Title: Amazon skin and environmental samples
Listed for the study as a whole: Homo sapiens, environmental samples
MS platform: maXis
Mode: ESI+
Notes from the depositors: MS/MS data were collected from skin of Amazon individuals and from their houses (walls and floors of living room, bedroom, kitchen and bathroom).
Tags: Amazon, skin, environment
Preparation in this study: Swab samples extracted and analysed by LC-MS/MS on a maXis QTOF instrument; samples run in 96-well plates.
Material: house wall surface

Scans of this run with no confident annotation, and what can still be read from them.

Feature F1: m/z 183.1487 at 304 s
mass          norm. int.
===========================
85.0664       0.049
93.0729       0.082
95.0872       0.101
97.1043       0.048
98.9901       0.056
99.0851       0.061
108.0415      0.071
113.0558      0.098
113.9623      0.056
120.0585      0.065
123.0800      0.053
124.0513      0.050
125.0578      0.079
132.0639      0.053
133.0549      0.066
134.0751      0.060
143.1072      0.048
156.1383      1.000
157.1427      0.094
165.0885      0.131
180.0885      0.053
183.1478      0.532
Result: Likely formula C10H18N2O ([M+H]+, ion C10H19N2O+). This scan alone may not settle the call. Estimated probability 0.92.
Fragment ions: m/z 183.1478 C10H19N2O+ (precursor); m/z 156.1383 C9H18NO+ (HCN lost); m/z 123.0800 C8H11O+ (C2H8N2 lost)

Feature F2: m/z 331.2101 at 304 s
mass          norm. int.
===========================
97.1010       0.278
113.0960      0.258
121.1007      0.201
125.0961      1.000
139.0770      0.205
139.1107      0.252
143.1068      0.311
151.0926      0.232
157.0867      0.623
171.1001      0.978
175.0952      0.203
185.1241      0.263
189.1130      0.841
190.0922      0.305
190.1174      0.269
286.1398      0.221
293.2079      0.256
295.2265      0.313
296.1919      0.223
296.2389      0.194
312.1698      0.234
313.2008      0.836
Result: Tentative composition C17H31O6+. This scan alone may not settle the call.

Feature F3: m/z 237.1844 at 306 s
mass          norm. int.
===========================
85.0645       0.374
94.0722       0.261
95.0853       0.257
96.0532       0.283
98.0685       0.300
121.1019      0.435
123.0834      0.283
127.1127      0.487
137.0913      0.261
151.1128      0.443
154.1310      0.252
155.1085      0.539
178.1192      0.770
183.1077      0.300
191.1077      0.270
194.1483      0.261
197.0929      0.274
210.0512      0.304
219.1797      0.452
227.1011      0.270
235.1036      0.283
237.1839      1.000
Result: Tentative composition C15H25O2+. Much of the strong signal is not assigned to this ion.

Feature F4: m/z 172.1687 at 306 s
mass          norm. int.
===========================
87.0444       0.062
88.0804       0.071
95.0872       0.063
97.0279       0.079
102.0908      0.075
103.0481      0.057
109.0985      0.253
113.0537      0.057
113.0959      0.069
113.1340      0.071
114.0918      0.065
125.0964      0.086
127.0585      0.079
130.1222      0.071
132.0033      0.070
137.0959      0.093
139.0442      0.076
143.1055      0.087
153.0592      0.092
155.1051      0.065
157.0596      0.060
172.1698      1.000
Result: Composition C10H22NO+; not identified further. This scan alone may not settle the call.

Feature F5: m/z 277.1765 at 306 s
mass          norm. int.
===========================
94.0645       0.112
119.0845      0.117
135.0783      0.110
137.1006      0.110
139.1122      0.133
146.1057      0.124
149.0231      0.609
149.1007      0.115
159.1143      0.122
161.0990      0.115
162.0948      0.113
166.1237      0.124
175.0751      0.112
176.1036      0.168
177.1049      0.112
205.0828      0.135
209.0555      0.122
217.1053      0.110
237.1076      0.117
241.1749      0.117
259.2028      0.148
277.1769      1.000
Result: Tentative composition C15H26NaO3+. This scan alone may not settle the call.

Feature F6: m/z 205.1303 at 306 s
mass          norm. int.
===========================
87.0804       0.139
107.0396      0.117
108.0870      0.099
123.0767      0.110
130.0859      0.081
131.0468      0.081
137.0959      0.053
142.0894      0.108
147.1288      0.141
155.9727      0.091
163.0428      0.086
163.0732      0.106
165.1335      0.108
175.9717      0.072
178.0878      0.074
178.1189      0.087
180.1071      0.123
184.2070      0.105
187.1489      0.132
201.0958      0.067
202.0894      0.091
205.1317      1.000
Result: Tentative composition C10H18N2NaO+. Another ion of the same compound would help confirm this.

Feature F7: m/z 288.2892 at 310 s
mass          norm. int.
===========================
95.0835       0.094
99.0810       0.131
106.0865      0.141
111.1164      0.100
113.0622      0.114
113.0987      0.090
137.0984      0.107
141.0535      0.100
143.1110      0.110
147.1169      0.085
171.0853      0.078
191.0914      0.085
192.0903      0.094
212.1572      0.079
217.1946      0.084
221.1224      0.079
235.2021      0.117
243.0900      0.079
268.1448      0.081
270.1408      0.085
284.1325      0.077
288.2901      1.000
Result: Tentative composition C17H38NO2+. This scan alone may not settle the call.

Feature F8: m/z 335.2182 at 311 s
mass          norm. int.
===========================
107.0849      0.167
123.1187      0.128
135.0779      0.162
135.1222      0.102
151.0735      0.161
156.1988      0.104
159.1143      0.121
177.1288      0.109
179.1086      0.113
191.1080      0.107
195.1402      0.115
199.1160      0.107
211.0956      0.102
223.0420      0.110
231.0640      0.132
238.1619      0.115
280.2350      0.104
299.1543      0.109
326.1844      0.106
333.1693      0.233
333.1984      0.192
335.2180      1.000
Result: Tentative composition C18H32NaO4+. This scan alone may not settle the call.

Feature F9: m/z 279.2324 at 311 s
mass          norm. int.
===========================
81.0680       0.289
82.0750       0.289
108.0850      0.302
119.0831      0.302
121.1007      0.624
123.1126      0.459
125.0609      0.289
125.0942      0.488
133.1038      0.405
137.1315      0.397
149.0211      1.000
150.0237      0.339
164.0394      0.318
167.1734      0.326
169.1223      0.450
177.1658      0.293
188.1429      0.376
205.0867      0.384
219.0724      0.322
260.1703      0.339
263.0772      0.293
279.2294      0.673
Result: Small ions: 121.1007 C9H13+. No confident formula. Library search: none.

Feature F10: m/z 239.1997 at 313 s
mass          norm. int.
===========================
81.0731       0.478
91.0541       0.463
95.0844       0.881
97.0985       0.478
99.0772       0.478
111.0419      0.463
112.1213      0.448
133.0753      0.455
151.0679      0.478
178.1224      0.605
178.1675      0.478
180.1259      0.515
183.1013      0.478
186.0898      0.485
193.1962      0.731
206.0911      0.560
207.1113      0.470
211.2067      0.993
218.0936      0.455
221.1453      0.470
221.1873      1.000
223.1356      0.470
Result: Tentative composition C15H27O2+. Much of the strong signal is not assigned to this ion.

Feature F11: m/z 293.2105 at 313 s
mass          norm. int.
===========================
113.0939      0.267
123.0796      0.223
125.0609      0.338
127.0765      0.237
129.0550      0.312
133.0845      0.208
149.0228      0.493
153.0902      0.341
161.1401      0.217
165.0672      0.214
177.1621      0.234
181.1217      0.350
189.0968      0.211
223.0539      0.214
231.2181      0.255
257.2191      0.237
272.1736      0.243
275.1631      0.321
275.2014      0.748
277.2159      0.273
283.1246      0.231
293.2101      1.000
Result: Composition C18H29O3+; not identified further. This scan alone may not settle the call.

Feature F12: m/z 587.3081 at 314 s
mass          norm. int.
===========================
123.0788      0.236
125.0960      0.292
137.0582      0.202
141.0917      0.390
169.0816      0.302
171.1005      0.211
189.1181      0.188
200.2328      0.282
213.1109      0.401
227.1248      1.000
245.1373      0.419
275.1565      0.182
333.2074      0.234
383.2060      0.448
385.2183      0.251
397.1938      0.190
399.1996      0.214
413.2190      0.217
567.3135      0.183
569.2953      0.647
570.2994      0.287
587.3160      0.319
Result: Precursor loses H2O to 569.2953. Small ions: 141.0917 C8H13O2+. No confident formula. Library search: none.

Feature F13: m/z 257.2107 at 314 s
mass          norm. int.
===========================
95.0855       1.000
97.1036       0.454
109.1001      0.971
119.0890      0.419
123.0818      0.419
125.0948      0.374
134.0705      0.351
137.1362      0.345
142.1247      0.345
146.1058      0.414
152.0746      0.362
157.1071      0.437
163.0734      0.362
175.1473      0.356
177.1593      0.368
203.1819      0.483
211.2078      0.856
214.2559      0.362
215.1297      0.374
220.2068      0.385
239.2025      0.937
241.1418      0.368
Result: Composition C15H29O3+; not identified further. Much of the strong signal is not assigned to this ion.

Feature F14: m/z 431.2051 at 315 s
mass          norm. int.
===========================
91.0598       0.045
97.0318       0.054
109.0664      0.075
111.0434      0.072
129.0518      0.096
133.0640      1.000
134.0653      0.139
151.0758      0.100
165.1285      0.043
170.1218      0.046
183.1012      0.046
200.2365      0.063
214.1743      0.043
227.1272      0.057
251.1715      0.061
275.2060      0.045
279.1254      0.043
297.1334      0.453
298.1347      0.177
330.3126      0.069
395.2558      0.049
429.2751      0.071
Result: Tentative composition C24H31O7+. This scan alone may not settle the call. Estimated probability 0.79.
Fragment ions: m/z 297.1334 C15H21O6+; m/z 227.1272 C12H19O4+; m/z 183.1012 C10H15O3+; m/z 151.0758 C9H11O2+; m/z 133.0640 C9H9O+; m/z 111.0434 C6H7O2+

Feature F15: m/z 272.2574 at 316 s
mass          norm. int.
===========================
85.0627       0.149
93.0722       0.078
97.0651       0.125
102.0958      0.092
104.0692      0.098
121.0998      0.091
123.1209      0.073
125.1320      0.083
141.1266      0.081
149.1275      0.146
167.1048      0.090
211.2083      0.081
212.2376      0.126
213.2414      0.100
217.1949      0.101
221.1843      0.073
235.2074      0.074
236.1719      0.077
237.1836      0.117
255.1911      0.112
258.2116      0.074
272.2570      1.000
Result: Tentative composition C16H34NO2+. This scan alone may not settle the call.

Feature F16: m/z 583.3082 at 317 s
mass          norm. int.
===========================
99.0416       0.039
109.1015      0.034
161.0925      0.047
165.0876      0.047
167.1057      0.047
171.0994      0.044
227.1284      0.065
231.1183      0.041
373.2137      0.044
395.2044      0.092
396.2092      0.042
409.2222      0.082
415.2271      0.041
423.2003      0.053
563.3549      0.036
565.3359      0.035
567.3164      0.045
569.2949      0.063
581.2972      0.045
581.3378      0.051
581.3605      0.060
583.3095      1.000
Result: Tentative composition C28H48NaO11+. Another ion of the same compound would help confirm this.

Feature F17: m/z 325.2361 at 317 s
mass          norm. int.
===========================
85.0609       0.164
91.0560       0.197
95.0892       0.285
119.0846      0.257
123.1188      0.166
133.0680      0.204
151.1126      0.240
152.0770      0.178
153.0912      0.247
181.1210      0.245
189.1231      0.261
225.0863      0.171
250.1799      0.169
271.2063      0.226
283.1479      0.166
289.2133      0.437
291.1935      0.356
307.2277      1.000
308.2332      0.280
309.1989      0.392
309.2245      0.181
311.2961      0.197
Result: Tentative composition C19H33O4+. This scan alone may not settle the call. Much of the strong signal is not assigned to this ion.

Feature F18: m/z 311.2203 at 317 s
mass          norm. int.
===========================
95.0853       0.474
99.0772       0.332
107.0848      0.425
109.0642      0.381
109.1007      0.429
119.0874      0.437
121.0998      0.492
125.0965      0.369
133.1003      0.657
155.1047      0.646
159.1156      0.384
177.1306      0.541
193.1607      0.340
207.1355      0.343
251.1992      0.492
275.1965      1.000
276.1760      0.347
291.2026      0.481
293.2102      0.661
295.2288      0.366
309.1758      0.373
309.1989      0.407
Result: Tentative composition C18H31O4+. This scan alone may not settle the call.

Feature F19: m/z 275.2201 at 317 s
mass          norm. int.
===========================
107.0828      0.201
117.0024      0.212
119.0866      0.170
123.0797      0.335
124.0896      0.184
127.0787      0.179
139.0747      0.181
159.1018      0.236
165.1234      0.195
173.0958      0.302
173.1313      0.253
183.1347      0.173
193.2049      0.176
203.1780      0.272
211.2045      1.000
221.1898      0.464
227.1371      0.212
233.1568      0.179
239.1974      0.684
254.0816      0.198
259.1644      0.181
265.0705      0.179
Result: Composition C15H31O4+; not identified further. This scan alone may not settle the call.

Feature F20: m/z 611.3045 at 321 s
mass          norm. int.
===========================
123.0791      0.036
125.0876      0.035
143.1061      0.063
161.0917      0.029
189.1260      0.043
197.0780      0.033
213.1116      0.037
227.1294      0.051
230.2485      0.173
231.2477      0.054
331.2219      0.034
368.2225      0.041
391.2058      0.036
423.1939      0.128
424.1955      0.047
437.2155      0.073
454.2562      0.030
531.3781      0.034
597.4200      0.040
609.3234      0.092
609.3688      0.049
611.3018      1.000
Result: Composition C29H48NaO12+; not identified further. Another ion of the same compound would help confirm this.

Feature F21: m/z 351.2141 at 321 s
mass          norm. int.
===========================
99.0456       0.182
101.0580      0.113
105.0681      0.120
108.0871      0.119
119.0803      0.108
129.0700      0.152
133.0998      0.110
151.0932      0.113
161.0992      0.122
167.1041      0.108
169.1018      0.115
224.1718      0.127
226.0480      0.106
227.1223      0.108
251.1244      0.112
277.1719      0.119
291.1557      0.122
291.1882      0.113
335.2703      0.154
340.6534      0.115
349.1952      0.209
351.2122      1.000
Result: Tentative composition C18H32NaO5+. Another ion of the same compound would help confirm this.

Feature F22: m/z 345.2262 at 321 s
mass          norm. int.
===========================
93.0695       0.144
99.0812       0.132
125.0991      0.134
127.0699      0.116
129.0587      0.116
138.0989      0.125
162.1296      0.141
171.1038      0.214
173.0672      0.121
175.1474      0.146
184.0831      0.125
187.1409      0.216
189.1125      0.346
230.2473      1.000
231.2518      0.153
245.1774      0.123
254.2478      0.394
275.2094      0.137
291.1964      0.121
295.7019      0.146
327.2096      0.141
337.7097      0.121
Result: Tentative composition C18H33O6+. This scan alone may not settle the call. Much of the strong signal is not assigned to this ion.
